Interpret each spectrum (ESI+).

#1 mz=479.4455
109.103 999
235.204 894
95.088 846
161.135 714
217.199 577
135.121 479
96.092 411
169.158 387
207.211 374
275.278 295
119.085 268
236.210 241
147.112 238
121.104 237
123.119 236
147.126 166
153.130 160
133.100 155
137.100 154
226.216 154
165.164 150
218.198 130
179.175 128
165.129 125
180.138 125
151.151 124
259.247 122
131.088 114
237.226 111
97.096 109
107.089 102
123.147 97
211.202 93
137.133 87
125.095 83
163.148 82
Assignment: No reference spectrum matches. Formula: undetermined. Low-mass fragments fit 165.164 C12H21+, 163.148 C12H19+, 137.133 C10H17+, 119.085 C9H11+. Elutes at 548 s.

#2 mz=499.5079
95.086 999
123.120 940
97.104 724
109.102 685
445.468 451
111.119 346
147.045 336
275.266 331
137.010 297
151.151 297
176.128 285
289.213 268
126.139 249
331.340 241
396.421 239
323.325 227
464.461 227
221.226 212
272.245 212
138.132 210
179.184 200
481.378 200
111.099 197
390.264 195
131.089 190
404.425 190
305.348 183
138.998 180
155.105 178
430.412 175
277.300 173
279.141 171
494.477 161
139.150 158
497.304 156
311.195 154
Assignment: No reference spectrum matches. Formula: undetermined. Low-mass fragments fit 109.102 C8H13+, 95.086 C7H11+. Elutes at 546 s.

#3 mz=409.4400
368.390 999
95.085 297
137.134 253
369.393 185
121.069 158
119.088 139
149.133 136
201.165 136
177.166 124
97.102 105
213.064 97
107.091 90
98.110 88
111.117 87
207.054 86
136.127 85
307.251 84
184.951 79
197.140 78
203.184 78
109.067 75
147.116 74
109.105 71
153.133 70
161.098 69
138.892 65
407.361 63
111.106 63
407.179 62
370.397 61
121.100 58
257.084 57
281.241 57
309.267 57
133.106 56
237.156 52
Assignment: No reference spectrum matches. Formula: undetermined. Low-mass fragments fit 149.133 C11H17+, 147.116 C11H15+, 111.117 C8H15+. Elutes at 569 s.

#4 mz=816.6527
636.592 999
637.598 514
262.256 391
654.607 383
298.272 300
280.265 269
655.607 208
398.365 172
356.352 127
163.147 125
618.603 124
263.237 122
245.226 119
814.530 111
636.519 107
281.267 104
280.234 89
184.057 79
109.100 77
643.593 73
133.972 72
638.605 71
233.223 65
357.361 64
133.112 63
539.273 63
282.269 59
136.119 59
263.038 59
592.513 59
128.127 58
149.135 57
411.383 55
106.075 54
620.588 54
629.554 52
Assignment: Ion C46H90NO10+, likely [M+H]+ of C46H89NO10; structure open. A better scan would help confirm this. (p = 0.84). Elutes at 594 s.
Peak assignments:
  654.607: C40H80NO5+
  638.605: C40H80NO4+
  636.592: C40H78NO4+
  592.513: C33H70NO7+
  411.383: C26H51O3+
  398.365: C24H48NO3+
  356.352: C22H46NO2+
  298.272: C18H36NO2+
  280.265: C18H34NO+
  263.237: C18H31O+
  263.038: C9H11O9+
  245.226: C18H29+
  163.147: C12H19+
  133.972: C2NO6+
  109.100: C8H13+

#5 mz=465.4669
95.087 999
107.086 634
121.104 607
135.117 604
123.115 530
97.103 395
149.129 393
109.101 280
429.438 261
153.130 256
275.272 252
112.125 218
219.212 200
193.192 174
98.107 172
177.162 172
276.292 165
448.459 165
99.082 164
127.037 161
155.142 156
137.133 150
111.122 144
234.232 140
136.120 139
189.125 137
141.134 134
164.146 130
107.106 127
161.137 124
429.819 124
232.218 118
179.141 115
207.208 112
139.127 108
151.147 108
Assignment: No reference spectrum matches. Formula: undetermined. Low-mass fragments fit 137.133 C10H17+, 135.117 C10H15+, 107.086 C8H11+, 99.082 C6H11O+, 95.087 C7H11+. Elutes at 539 s.

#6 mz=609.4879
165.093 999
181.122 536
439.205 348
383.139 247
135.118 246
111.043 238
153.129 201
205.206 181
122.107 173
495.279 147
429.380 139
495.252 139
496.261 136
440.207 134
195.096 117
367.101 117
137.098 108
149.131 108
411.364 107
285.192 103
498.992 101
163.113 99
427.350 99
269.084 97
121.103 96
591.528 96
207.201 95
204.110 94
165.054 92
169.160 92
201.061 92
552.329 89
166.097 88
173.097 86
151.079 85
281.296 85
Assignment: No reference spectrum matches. Formula: undetermined. Low-mass fragments fit 169.160 C11H21O+, 135.118 C10H15+. Elutes at 579 s.

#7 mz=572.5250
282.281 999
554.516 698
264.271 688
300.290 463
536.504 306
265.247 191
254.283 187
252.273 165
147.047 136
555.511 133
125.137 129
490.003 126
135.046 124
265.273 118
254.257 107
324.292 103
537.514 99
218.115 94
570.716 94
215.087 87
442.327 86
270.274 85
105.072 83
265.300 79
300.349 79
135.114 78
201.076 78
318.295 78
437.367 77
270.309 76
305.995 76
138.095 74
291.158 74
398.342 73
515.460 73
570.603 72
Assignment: Ion formula C34H70NO5+; adduct and structure open. (p = 0.94). Elutes at 556 s.
Peak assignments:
  554.516: C34H68NO4+ (loss of H2O)
  536.504: C34H66NO3+ (loss of 2 H2O)
  300.290: C18H38NO2+
  282.281: C18H36NO+
  254.283: C17H36N+

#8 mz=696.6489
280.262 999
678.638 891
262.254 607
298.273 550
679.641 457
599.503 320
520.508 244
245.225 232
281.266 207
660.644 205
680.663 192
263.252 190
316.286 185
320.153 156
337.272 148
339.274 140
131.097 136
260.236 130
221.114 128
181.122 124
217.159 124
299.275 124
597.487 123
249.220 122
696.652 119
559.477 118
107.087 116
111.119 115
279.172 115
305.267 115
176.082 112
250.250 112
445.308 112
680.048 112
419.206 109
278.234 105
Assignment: Ion C43H86NO5+, likely [M+H]+ of C43H85NO5; structure open. (p = 0.94). Elutes at 537 s.
Peak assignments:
  696.652: C43H86NO5+ (precursor)
  678.638: C43H84NO4+ (loss of H2O)
  520.508: C34H66NO2+
  337.272: C21H37O3+
  316.286: C18H38NO3+
  305.267: C17H37O4+
  298.273: C18H36NO2+
  280.262: C18H34NO+
  278.234: C14H32NO4+
  262.254: C18H32N+
  260.236: C18H30N+
  249.220: C17H29O+
  245.225: C18H29+
  217.159: C15H21O+
  181.122: C11H17O2+

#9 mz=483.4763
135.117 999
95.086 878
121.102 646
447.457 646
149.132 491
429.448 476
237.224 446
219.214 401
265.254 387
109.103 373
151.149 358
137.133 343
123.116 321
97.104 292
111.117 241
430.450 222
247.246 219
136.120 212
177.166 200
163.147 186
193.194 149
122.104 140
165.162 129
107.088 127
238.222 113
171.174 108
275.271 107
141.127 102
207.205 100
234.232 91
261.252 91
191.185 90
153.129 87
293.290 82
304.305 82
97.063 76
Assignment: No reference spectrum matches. Formula candidates: C31H63O3+ (64% of fragment height). If right, neutral C31H62O3, [M+H]+. Assuming C31H63O3+: fragment formulas: 447.457 C31H59O+, 265.254 C18H33O+, 193.194 C14H25+, 171.174 C11H23O+, 165.162 C12H21+, 163.147 C12H19+, 151.149 C11H19+, 149.132 C11H17+, 141.127 C9H17O+, 137.133 C10H17+, 135.117 C10H15+, 123.116 C9H15+, 121.102 C9H13+, 111.117 C8H15+, 97.063 C6H9O+, 95.086 C7H11+. Neutral losses: 2 H2O to 447.457. Elutes at 537 s.

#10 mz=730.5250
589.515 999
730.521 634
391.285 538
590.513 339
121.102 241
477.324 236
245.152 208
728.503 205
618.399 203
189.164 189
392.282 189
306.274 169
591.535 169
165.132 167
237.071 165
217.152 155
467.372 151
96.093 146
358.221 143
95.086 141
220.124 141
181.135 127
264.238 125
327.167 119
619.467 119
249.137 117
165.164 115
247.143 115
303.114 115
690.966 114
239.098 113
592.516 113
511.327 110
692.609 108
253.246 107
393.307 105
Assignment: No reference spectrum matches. Formula: undetermined. Low-mass fragments fit 165.164 C12H21+, 121.102 C9H13+, 95.086 C7H11+. Elutes at 562 s.

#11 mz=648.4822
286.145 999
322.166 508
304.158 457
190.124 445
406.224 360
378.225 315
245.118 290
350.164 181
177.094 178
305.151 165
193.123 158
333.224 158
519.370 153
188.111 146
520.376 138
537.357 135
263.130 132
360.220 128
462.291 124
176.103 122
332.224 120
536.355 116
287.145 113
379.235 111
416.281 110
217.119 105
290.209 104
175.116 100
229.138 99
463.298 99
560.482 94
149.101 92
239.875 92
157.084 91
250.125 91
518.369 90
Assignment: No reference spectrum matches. Formula candidates: C35H70NO7S+ (90% of fragment height). Elutes at 557 s.

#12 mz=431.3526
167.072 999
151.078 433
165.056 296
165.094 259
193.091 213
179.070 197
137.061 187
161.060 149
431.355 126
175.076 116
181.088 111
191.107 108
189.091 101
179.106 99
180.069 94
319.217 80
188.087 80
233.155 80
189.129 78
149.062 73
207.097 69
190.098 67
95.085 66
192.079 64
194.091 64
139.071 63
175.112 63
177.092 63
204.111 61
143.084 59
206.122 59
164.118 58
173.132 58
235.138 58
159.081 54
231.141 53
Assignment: Best ion formula, uncertain: C28H47O3+. A better scan would help confirm this. Elutes at 555 s.

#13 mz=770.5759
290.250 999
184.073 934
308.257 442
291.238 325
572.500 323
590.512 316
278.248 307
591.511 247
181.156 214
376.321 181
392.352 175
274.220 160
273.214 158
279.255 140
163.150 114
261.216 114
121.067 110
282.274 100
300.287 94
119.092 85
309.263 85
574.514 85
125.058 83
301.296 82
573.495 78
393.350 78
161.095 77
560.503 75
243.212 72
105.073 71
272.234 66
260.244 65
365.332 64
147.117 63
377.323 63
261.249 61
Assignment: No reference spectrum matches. Formula: undetermined. Neutral losses: C6H12O6 to 590.512. Low-mass fragments fit 147.117 C11H15+. Elutes at 521 s.

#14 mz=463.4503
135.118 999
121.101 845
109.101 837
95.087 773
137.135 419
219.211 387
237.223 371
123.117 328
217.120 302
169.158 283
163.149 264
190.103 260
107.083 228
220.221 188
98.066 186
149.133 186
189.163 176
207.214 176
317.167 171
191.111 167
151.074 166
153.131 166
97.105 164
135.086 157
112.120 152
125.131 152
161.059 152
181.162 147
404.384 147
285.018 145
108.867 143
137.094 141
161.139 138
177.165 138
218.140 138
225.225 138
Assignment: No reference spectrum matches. Formula: undetermined. Low-mass fragments fit 161.139 C6H17N4O+, 149.133 C11H17+, 125.131 C9H17+, 123.117 C9H15+, 121.101 C9H13+, 109.101 C8H13+. Elutes at 544 s.

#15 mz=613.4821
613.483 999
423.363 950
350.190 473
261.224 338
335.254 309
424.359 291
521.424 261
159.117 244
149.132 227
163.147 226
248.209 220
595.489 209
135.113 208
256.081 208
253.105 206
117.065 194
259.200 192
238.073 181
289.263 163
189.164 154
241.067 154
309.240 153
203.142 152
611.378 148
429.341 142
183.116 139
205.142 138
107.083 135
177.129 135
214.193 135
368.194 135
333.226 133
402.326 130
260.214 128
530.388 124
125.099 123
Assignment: Best ion formula, uncertain: C39H65O5+. A better scan would help confirm this. Elutes at 529 s.

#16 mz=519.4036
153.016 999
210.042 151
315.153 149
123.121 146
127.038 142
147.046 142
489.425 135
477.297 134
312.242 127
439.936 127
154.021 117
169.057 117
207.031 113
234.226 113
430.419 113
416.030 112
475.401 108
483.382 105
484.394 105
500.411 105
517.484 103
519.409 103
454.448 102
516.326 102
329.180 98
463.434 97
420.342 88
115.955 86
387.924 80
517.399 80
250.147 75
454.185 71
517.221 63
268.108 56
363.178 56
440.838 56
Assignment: Best ion formula, uncertain: C32H55O5+. Much of the strong signal is not assigned to this ion. Elutes at 580 s.

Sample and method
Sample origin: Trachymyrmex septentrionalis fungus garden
MS platform: maXis
Run details: material: fungus garden; extract: DCM:MeOH 2:1; method: C18 UHPLC, maXis Q-TOF ESI
Data set: 20180213 NSF FGA metadata MassIVE
